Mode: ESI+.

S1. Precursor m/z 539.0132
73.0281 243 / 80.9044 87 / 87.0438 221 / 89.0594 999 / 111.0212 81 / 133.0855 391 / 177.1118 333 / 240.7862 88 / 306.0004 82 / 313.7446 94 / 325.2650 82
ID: By mass alone: 89.0594 C4H9O2+, 87.0438 C4H7O2+, 73.0281 C3H5O2+. Often a marker: 89.0594 (polyethylene glycol unit); isomers are possible. Observed at 1.5 min. CE 35.

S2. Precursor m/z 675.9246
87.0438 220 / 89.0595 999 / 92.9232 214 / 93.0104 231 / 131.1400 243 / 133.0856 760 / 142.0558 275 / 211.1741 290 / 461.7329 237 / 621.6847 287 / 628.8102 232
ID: By mass alone: 89.0595 C4H9O2+, 87.0438 C4H7O2+. Often a marker: 89.0595 (polyethylene glycol unit); isomers are possible. Observed at 1.5 min. CE 35.

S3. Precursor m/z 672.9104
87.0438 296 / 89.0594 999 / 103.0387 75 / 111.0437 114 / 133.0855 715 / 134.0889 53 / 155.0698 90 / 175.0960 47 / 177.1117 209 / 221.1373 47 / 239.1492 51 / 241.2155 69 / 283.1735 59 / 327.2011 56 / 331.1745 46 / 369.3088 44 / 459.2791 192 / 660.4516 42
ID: By mass alone: 155.0698 C8H11O3+, 111.0437 C6H7O2+, 103.0387 C4H7O3+, 89.0594 C4H9O2+, 87.0438 C4H7O2+. Often a marker: 89.0594 (polyethylene glycol unit); isomers are possible. The spectrum may be mixed. Observed at 1.5 min. CE 35.

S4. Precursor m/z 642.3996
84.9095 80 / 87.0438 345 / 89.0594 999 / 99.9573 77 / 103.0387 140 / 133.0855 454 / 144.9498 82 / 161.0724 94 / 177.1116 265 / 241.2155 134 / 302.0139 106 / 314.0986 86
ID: By mass alone: 103.0387 C4H7O3+, 89.0594 C4H9O2+, 87.0438 C4H7O2+. Often a marker: 89.0594 (polyethylene glycol unit); isomers are possible. The spectrum may be mixed. Observed at 1.6 min. CE 35.

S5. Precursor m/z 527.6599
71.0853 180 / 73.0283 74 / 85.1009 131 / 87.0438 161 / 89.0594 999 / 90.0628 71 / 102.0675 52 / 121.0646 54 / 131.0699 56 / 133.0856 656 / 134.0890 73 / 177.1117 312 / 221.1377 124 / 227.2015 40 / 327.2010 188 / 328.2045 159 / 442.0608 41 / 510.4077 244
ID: By mass alone: 131.0699 C6H11O3+, 121.0646 C8H9O+, 89.0594 C4H9O2+, 87.0438 C4H7O2+, 85.1009 C6H13+, 73.0283 C3H5O2+, 71.0853 C5H11+. Often a marker: 89.0594 (polyethylene glycol unit); isomers are possible. The spectrum may be mixed. Observed at 1.6 min. CE 35.

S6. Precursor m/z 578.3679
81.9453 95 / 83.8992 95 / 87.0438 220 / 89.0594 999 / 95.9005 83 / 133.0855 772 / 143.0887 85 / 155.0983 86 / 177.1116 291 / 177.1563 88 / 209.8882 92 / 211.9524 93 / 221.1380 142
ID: By mass alone: 89.0594 C4H9O2+, 87.0438 C4H7O2+. Often a marker: 89.0594 (polyethylene glycol unit); isomers are possible. Candidate ion formulas, none certain: C32H52NO8+ (score 0.48, explains 58%). The spectrum may be mixed. Observed at 1.6 min. CE 35.

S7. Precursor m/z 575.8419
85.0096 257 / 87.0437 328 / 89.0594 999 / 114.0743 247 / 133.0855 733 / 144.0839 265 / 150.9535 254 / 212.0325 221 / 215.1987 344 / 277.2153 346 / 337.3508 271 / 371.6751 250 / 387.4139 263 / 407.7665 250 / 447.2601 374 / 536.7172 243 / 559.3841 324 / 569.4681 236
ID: By mass alone: 89.0594 C4H9O2+, 87.0437 C4H7O2+. Often a marker: 89.0594 (polyethylene glycol unit); isomers are possible. The spectrum may be mixed. Observed at 1.6 min. CE 35.

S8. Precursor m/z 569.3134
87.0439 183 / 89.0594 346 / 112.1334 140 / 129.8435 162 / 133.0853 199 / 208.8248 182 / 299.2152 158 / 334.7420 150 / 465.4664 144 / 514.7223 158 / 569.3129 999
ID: [M+Na]+ of C24H50O13, probably dodecaethylene glycol, OCCOCCOCCOCCOCCOCCOCCOCCOCCOCCOCCOCCO. Observed at 1.7 min. CE 35.

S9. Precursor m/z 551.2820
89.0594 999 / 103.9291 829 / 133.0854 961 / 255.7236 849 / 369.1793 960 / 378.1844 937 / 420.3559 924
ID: Best ion formula, uncertain: C24H48KO11+. Another ion of the same compound would help confirm this. Observed at 1.7 min. CE 35.

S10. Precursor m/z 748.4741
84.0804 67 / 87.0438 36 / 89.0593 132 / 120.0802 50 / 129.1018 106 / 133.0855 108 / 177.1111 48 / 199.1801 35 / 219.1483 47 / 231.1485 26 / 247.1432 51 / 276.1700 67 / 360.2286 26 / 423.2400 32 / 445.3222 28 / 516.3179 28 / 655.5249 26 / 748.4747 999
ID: Best ion formula, uncertain: C38H71NO11P+. This spectrum alone may not be enough to confirm it. The spectrum may be mixed. Observed at 1.9 min. CE 35.

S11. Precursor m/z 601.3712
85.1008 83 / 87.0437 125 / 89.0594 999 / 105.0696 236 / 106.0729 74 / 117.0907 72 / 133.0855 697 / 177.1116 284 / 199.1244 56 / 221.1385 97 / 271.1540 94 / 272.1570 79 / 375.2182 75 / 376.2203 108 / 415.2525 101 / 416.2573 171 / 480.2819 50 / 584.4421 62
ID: By mass alone: 117.0907 C6H13O2+, 105.0696 C8H9+, 89.0594 C4H9O2+, 87.0437 C4H7O2+, 85.1008 C6H13+. Often a marker: 89.0594 (polyethylene glycol unit); isomers are possible. The spectrum may be mixed. Observed at 2.3 min. CE 35.

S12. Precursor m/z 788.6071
89.0593 189 [C4H9O2+] / 97.0479 72 / 112.0240 82 / 115.1113 329 [C7H15O+] / 117.0906 291 [C6H13O2+] / 125.0143 82 / 131.0857 78 [C10H11+] / 133.0858 169 / 155.0290 90 / 173.1530 999 [C10H21O2+] / 174.1565 379 / 175.1315 104 [C9H19O3+] / 182.0042 117 / 231.1947 160 [C13H27O3+] / 241.0257 121 / 389.8232 149 / 771.0386 147 / 772.5871 141
ID: Best ion formula, uncertain: C40H86NO13+. This scan alone may not settle the call. Observed at 2.3 min. CE 35.
Ranked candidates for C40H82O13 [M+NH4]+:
CCCCCCCCCCCCCCCCOCCOCCOCCOCCOCCOCCOCCOCCOCCOCCOCCOCCO, p=0.18
CCCCCCCCCCOCCOCCOCCOCCOCCOCCOCCOCCOCCOCCOCCOCCOCCCCCC, p=0.03
something else, p=0.79

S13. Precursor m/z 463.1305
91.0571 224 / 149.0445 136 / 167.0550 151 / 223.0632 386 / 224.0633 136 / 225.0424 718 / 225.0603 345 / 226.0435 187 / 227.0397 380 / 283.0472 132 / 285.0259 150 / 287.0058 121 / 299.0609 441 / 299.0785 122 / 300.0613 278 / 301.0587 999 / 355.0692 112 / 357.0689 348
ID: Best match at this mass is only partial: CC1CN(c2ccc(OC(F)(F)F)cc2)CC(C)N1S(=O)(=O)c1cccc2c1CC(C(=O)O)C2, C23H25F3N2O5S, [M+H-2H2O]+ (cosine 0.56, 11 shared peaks). Observed at 2.3 min. CE 35.

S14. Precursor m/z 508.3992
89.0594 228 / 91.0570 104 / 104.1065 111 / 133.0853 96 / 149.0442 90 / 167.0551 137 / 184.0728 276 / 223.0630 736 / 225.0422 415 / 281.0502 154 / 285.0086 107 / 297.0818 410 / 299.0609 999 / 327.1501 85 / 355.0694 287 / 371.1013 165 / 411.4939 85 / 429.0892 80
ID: By mass alone: 149.0442 C5H9O5+, 104.1065 C5H14NO+, 89.0594 C4H9O2+. Often a marker: 89.0594 (polyethylene glycol unit); isomers are possible. The spectrum may be mixed. Observed at 2.3 min. CE 35.

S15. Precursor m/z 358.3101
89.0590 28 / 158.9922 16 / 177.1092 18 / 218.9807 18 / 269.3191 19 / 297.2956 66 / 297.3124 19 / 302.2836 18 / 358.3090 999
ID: Best ion formula, uncertain: C24H40NO+. Another ion of the same compound would help confirm this. Observed at 2.5 min. CE 35.

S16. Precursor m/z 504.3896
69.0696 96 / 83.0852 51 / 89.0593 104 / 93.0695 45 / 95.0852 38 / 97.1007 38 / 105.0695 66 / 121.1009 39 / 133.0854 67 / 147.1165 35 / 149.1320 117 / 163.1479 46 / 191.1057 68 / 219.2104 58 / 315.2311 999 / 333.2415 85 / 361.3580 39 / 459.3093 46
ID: By mass alone: 149.1320 C11H17+, 105.0695 C8H9+, 89.0593 C4H9O2+, 83.0852 C6H11+, 69.0696 C5H9+. The spectrum may be mixed. Observed at 2.5 min. CE 35.

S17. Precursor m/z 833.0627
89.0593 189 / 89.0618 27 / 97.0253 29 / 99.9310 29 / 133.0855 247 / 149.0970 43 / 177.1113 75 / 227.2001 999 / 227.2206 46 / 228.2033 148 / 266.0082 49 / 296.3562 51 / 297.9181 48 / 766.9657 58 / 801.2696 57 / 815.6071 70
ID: By mass alone: 89.0593 C4H9O2+. Often a marker: 89.0593 (polyethylene glycol unit); isomers are possible. The spectrum may be mixed. Observed at 2.5 min. CE 35.

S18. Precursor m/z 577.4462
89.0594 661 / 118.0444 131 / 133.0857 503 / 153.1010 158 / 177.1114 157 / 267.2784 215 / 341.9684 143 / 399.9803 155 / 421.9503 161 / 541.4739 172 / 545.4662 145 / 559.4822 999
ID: By mass alone: 89.0594 C4H9O2+. Often a marker: 89.0594 (polyethylene glycol unit); isomers are possible. The spectrum may be mixed. Observed at 2.6 min. CE 35.

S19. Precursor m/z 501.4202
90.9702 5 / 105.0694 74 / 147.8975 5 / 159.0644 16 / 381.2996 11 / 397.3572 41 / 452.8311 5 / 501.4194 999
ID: By mass alone: 105.0694 C8H9+. Observed at 2.7 min. CE 35.

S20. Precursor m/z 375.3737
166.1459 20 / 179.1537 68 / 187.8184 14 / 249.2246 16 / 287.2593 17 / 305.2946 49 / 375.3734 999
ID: Candidate ion formulas, none certain: C25H47N2+ (score 0.50, explains 75%). Observed at 2.7 min. CE 35.

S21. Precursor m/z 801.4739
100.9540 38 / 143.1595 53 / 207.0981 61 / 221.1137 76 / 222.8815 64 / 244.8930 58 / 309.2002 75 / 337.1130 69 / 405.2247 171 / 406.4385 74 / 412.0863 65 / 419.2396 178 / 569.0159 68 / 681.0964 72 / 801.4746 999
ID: Likely formula C43H70O12 ([M+Na]+, ion C43H70NaO12+). Observed at 2.8 min. CE 35.

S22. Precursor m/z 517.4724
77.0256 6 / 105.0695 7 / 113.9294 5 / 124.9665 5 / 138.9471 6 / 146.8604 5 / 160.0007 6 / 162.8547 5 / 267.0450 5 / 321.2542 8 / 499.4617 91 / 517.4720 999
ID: Neutral losses: H2O to 499.4617. Candidate ion formulas, none certain: C33H61N2O2+ (score 0.88, explains 43%); C31H66O3P+ (score 0.11, explains 45%). If right, neutral C33H60N2O2, [M+H]+. Under C33H61N2O2+: assigned ions: 499.4617 C33H59N2O+, 105.0695 C8H9+. Observed at 2.8 min. CE 35.

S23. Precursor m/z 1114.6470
144.1016 326 [C7H14NO2+] / 154.1222 119 [C9H16NO+] / 172.1323 334 [C9H18NO2+] / 208.0797 120 / 252.7602 149 / 319.0506 150 / 329.2064 280 / 343.2231 344 / 371.2178 261 / 396.2367 134 / 428.7126 128 / 528.4416 117 / 542.3422 175 / 552.3632 120 / 851.6879 145 / 1069.6243 999 [C52H89N6O17+ loss of CH3NO] / 1097.6206 238 [C53H89N6O18+ loss of NH3] / 1114.6414 388 [C53H92N7O18+ (precursor)]
ID: Best ion formula, uncertain: C53H92N7O18+. Observed at 2.8 min. CE 35.
Ranked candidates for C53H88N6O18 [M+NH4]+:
Streptodepsipeptide P11A, CCC1OC(=O)C(C(C)C)NC(=O)C(C)OC(=O)C(C(C)C)NC(=O)C(C(C)C)OC(=O)C(C(C)C)NC(=O)C(C)OC(=O)C(C(C)C)NC(=O)C(C(C)C)OC(=O)C(C(C)C)NC(=O)C(C)OC(=O)C(C(C)C)NC1=O, p=0.12
something else, p=0.88

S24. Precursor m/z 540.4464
71.0853 213 [C5H11+] / 78.9073 150 / 89.0595 999 / 105.0693 193 [C8H9+] / 116.8799 142 / 131.0706 153 [C6H11O3+] / 133.0855 746 / 234.2509 159 / 241.2160 251 [C15H29O2+] / 242.2193 273 / 290.2065 142 [C13H28N3O4+] / 327.2008 548 [C15H27N4O4+] / 328.2045 521 / 357.7364 143 / 457.1711 150 / 489.9499 144 / 524.3858 280 / 524.4252 271
ID: Best ion formula, uncertain: C29H58N5O4+. This spectrum alone may not be enough to confirm it. Observed at 2.8 min. CE 35.

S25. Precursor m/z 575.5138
105.0694 13 / 286.9117 11 / 331.3108 24 [C22H39N2+] / 401.3906 28 / 441.3837 17 / 459.3946 82 [C29H51N2O2+] / 470.2105 12 / 473.4107 18 / 531.4460 13 / 539.4938 51 [C36H63N2O+ loss of 2 H2O] / 543.4881 112 [C35H63N2O2+ loss of CH4O] / 557.4521 17 / 557.5035 559 [C36H65N2O2+ loss of H2O] / 575.5140 999 [C36H67N2O3+ (precursor)]
ID: Best ion formula, uncertain: C36H67N2O3+. Observed at 2.9 min. CE 35.

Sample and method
Organism: Homo sapiens
Instrument: Obitrap ID-X Tribrid
Study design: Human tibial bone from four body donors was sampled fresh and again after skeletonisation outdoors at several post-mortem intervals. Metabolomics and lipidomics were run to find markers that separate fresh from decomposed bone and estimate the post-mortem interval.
Decomposition stage: Skeletonised
Method: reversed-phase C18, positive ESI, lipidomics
Time: 219 days post-mortem
Material: tibial bone
Clinical group: deceased body donor
Dataset: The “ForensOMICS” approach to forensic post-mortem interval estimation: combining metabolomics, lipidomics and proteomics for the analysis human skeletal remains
